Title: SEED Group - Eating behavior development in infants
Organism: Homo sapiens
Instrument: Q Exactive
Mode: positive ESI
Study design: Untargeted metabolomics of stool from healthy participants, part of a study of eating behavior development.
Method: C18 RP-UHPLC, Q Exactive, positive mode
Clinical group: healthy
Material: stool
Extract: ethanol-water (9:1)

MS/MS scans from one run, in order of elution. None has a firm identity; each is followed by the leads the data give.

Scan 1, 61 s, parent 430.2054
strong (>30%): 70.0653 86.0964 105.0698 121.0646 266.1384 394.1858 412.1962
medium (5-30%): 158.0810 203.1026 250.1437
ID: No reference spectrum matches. Formula candidates: C20H32NO9+ (score 0.88, explains 89%). Under C20H32NO9+: main product ions: 412.1962 C20H30NO8+, 394.1858 C20H28NO7+, 266.1384 C14H20NO4+, 250.1437 C14H20NO3+, 158.0810 C7H12NO3+, 121.0646 C8H9O+, 105.0698 C8H9+, 86.0964 C5H12N+, 70.0653 C4H8N+. Losses from the precursor: H2O to 412.1962, 2 H2O to 394.1858, C6H12O6 to 250.1437.

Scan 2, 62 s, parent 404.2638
strong (>30%): 105.0698 [C8H9+] 122.0963 [C8H12N+]
medium (5-30%): 72.0810 [C4H10N+] 86.0964 [C5H12N+] 89.0596 133.0856 175.1074 [C7H15N2O3+] 201.1227 [C9H17N2O3+] 229.1181 283.1742 [C11H24N4NaO3+]
ID: Ion formula probably C19H35N5NaO3+. Another ion of the same compound would help confirm this.

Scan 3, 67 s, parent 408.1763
strong (>30%): 116.0705 [C5H10NO2+] 136.0756 [C8H10NO+]
medium (5-30%): 70.0654 [C4H8N+] 84.0446 [C4H6NO+] 120.0807 [C8H10N+] 166.0857 [C9H12NO2+] 202.0863 [C12H12NO2+] 247.1076 [C13H15N2O3+] 265.1178 [C13H17N2O4+] 353.1699 [C17H25N2O6+ (C2HNO lost)]
ID: Tentatively Glu-Tyr-Pro, NC(CCC(=O)O)C(=O)NC(Cc1ccc(O)cc1)C(=O)N1CCCC1C(=O)O or a related isomer (C19H25N3O7, [M+H]+). Likely class: Carboxylic acids and derivatives.
Possible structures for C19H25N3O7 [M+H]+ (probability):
Glu-Tyr-Pro, NC(CCC(=O)O)C(=O)NC(Cc1ccc(O)cc1)C(=O)N1CCCC1C(=O)O: 57%
something else: 43%

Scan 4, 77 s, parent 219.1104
strong (>30%): 70.0654 [C4H8N+] 84.0808 [C5H10N+] 84.9597 86.0964 [C5H12N+] 110.0712 144.0808 [C10H10N+ (H6NNaO2 lost)] 145.0842 200.1276 219.1104 [C10H16N2NaO2+ (precursor)]
medium (5-30%): 120.0807 [C8H10N+ (C2H6NNaO2 lost)]
ID: C10H16N2NaO2+; most likely C10H16N2O2 as [M+Na]+. No structure assigned. Another ion of the same compound would help confirm this.

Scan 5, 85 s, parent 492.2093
strong (>30%): 116.0705 [C5H10NO2+] 120.0807 [C8H10N+]
medium (5-30%): 70.0654 [C4H8N+] 177.1019 [C10H13N2O+] 205.0972 [C11H13N2O2+] 262.1179 [C13H16N3O3+] 377.1455 [C17H21N4O6+]
weak (<5%): 72.0811 [C4H10N+] 86.0964 [C5H12N+] 231.0979 [C9H15N2O5+]
ID: Ion formula probably C22H30N5O8+.

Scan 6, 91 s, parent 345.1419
strong (>30%): 70.0654 [C4H8N+] 86.0964 [C5H12N+] 89.0597 [C4H9O2+] 116.0705 [C5H10NO2+] 201.1232 [C9H17N2O3+] 225.0997 [C12H14N2NaO+] 345.1428 [C16H22N2NaO5+ (precursor)]
medium (5-30%): 129.1021 [C6H13N2O+] 133.0858 183.0900 [C10H12N2Na+]
ID: Ion formula probably C16H22N2NaO5+.

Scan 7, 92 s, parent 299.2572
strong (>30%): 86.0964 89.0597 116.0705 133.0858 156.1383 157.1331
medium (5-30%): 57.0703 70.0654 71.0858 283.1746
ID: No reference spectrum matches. No confident formula. Small ions: 89.0597 C4H9O2+, 86.0964 C5H12N+, 71.0858 C5H11+, 70.0654 C4H8N+, 57.0703 C4H9+. Possible markers: 89.0597 (polyethylene glycol unit), 86.0964 (leucine or isoleucine immonium), 70.0654 (proline immonium).

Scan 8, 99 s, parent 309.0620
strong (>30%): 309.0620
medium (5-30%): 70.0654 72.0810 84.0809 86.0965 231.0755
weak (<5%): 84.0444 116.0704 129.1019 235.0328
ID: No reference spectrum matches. No confident formula. Small ions: 116.0704 C5H10NO2+, 86.0965 C5H12N+, 84.0809 C5H10N+, 84.0444 C4H6NO+, 72.0810 C4H10N+, 70.0654 C4H8N+. Possible markers: 86.0965 (leucine or isoleucine immonium), 84.0809 (lysine or pipecolate immonium), 84.0444 (glutamate or glutamine fragment).

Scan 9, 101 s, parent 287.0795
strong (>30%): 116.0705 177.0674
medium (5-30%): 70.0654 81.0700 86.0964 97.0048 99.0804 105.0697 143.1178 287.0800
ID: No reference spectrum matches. No confident formula. Small ions: 143.1178 C7H15N2O+, 116.0705 C5H10NO2+, 105.0697 C8H9+, 99.0804 C6H11O+, 86.0964 C5H12N+, 81.0700 C6H9+, 70.0654 C4H8N+. Possible markers: 86.0964 (leucine or isoleucine immonium).

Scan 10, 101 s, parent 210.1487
strong (>30%): 84.0808 [C5H10N+] 105.0698 [C8H9+] 186.9650 192.1381 [C12H18NO+ (H2O lost)]
medium (5-30%): 70.0654 [C4H8N+] 84.9597 150.0908 [C9H12NO+ (C3H8O lost)] 164.0172 164.1070 [C10H14NO+ (C2H6O lost)] 201.0069
ID: C12H20NO2+; most likely C12H19NO2 as [M+H]+. No structure assigned.

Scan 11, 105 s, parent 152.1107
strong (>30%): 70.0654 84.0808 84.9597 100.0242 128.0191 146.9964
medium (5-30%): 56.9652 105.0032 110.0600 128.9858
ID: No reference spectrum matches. No confident formula.

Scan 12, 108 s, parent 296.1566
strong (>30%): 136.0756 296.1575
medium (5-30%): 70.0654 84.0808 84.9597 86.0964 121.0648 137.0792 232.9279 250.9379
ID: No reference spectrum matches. No confident formula. Small ions: 86.0964 C5H12N+, 84.0808 C5H10N+, 70.0654 C4H8N+.

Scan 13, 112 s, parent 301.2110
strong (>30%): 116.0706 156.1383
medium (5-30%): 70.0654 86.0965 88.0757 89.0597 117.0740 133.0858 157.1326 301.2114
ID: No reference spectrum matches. Formula candidates: C15H29N2O4+ (score 0.20, explains 81%). Small ions: 156.1383 C9H18NO+, 116.0706 C5H10NO2+, 89.0597 C4H9O2+, 88.0757 C4H10NO+, 86.0965 C5H12N+, 70.0654 C4H8N+. Possible markers: 86.0965 (leucine or isoleucine immonium), 70.0654 (proline immonium).

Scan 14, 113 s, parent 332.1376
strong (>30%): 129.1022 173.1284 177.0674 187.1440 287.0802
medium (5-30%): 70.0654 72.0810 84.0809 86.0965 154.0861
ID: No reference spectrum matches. No confident formula. Losses from the precursor: C2H7N to 287.0802. Small ions: 173.1284 C8H17N2O2+, 154.0861 C8H12NO2+, 129.1022 C6H13N2O+, 86.0965 C5H12N+, 84.0809 C5H10N+, 72.0810 C4H10N+, 70.0654 C4H8N+. Possible markers: 86.0965 (leucine or isoleucine immonium), 84.0809 (lysine or pipecolate immonium), 70.0654 (proline immonium).

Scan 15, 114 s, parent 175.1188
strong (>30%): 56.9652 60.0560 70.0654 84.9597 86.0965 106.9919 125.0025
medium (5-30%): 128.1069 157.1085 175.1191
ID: Ion formula probably C6H15N4O2+.
